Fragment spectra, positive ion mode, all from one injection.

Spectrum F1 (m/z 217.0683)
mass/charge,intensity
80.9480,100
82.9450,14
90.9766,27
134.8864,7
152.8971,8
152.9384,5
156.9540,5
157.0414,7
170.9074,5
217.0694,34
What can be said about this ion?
Likely inorganic or metal-containing ion. Observed at 42 s.

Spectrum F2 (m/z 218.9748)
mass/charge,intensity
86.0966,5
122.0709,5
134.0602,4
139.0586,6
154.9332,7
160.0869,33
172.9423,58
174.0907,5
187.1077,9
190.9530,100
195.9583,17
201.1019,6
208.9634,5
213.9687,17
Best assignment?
Likely inorganic or metal-containing ion. Observed at 56 s.

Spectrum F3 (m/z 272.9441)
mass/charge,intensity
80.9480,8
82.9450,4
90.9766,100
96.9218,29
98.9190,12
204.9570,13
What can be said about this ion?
Likely inorganic or metal-containing ion. Observed at 37 s.

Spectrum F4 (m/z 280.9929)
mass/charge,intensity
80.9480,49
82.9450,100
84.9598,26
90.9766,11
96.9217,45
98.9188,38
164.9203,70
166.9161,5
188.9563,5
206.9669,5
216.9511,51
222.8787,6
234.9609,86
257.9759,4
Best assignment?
Likely inorganic or metal-containing ion. Observed at 36 s.

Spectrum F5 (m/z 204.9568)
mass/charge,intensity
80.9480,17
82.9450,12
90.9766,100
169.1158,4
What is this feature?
Likely inorganic or metal-containing ion. Observed at 37 s.

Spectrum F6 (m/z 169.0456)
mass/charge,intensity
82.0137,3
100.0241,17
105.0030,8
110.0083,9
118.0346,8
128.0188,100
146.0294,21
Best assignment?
Reads as magnesium adduct ion (MgC5H9N2O3+). Observed at 35 s.

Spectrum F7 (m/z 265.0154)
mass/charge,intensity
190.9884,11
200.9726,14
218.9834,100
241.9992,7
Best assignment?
Likely metal adduct ion. Observed at 34 s.

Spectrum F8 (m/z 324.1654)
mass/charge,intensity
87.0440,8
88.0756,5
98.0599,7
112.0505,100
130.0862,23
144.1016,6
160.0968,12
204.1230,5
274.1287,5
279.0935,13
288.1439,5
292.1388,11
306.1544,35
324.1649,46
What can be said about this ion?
Ion formula C13H26NO8+; adduct and structure open. This scan alone may not settle the call. Observed at 53 s.

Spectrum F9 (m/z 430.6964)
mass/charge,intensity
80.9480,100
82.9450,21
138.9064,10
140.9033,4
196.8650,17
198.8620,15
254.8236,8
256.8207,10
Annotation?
Likely inorganic or metal-containing ion. Observed at 40 s.

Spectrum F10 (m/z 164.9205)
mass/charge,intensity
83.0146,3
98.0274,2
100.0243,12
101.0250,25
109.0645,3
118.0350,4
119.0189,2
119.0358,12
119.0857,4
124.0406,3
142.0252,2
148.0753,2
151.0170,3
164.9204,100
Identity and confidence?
Unknown. Observed at 49 s.

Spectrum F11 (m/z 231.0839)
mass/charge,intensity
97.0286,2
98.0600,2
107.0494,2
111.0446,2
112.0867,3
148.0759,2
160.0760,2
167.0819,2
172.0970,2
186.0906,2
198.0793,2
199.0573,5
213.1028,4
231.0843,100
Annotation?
Ion formula probably C8H16NaO6+. This scan alone may not settle the call. Observed at 58 s.

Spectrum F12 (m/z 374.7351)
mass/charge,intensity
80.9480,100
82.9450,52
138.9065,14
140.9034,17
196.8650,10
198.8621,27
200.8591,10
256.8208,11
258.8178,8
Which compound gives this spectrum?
Likely inorganic or metal-containing ion. Observed at 40 s.

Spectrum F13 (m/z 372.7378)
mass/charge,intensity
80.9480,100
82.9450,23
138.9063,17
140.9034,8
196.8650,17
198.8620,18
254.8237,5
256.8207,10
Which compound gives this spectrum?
Likely inorganic or metal-containing ion. Observed at 40 s.

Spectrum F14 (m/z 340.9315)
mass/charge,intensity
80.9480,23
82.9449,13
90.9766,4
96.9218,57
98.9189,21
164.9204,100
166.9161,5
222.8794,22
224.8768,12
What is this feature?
Likely inorganic or metal-containing ion. Observed at 38 s.

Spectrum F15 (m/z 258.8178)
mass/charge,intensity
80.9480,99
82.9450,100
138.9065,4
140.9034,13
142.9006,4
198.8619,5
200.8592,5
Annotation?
Likely inorganic or metal-containing ion. Observed at 40 s.

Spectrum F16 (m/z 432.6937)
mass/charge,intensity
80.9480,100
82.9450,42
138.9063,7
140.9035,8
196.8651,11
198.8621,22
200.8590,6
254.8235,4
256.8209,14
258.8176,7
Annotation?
Likely inorganic or metal-containing ion. Observed at 40 s.

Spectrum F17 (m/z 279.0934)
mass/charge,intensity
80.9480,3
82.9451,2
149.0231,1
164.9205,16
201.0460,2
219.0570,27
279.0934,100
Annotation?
Ion formula C18H16OP+; adduct and structure open. Observed at 41 s.

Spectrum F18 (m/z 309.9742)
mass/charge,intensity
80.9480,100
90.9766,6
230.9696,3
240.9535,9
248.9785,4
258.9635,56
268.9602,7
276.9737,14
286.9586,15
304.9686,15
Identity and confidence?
Likely inorganic or metal-containing ion. Observed at 36 s.

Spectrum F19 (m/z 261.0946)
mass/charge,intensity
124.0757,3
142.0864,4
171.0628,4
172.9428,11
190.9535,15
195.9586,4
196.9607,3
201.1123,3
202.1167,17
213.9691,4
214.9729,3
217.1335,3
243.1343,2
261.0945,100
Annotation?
Ion formula probably C9H18NaO7+. This scan alone may not settle the call. Observed at 53 s.

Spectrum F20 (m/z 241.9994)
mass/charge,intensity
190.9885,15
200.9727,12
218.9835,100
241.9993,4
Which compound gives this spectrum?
Likely inorganic or metal-containing ion. Observed at 35 s.

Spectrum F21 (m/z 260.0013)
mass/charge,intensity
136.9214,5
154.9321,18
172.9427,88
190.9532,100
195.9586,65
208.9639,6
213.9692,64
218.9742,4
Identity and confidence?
Likely inorganic or metal-containing ion. Observed at 46 s.

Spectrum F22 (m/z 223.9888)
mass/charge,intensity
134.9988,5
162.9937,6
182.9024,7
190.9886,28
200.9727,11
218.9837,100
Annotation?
Likely metal adduct ion. Observed at 35 s.

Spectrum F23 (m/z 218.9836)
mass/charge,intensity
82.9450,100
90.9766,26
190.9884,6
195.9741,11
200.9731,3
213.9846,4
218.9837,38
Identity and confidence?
Likely inorganic or metal-containing ion. Observed at 36 s.

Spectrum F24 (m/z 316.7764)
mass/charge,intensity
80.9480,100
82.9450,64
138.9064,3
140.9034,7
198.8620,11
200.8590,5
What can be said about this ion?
Likely inorganic or metal-containing ion. Observed at 41 s.

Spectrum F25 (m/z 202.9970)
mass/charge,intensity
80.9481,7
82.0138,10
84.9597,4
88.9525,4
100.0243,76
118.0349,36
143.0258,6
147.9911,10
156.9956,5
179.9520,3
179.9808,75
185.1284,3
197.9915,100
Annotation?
Reads as magnesium adduct ion (MgC4H7N2O4S+). Observed at 45 s.

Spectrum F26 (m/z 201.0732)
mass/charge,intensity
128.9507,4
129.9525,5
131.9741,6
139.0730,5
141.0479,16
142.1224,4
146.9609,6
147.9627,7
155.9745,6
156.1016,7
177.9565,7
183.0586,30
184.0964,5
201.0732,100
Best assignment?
Ion formula probably C7H14NaO5+. The call may need more than this one scan. Observed at 57 s.

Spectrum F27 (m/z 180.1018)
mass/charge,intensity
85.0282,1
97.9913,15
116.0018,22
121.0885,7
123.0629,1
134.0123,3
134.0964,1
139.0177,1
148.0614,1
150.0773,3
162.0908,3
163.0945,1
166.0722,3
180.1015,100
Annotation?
Ion formula probably C10H14NO2+. Observed at 55 s.

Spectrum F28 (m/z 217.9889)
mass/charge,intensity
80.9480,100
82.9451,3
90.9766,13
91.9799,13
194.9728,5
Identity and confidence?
Likely inorganic or metal-containing ion. Observed at 37 s.

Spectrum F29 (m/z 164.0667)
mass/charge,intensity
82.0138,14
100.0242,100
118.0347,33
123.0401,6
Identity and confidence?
Reads as magnesium adduct ion (MgC6H10N3O+). Observed at 33 s.

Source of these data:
Source given for the study: environmental samples
MS platform: Q Exactive
Sample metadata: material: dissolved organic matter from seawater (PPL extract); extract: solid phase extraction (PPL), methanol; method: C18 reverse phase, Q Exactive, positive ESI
Dataset: Lab ETNP 2017 and 2018
Accession: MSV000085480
